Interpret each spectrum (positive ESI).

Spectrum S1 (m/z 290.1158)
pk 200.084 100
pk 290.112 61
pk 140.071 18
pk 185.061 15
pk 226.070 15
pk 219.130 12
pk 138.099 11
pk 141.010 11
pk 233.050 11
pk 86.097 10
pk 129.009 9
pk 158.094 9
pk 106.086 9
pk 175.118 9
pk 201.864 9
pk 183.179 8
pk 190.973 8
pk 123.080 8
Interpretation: By mass alone: 123.080 C8H11O+, 106.086 C4H12NO2+. No formula scored well. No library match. It comes off at 0.7 min.

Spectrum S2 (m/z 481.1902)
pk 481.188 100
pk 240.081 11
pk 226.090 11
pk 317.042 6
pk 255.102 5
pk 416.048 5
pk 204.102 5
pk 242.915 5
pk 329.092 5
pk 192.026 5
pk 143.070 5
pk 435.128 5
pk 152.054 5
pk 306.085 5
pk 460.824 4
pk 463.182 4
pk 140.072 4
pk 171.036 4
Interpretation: By mass alone: 143.070 C7H11O3+. Tentative formulas, best first: C22H27F2N4O6+ (72% of fragment height). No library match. It comes off at 0.6 min.

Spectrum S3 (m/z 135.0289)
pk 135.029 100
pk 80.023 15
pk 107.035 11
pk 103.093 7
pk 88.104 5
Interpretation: Ion formula probably C4H7O5+. It comes off at 0.6 min.

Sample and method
Sample origin: Homo sapiens
Mass spectrometer: maXis impact HD
Preparation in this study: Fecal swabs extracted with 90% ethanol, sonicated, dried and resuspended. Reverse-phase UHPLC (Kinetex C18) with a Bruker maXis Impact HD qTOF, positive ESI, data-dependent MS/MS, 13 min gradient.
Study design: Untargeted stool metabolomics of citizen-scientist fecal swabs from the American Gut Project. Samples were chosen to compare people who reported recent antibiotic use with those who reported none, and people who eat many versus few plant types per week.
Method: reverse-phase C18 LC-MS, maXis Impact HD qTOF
Material: stool (fecal swab)
Extract: 90% ethanol-water
Dataset: American Gut Phase 1 - Metabolomics
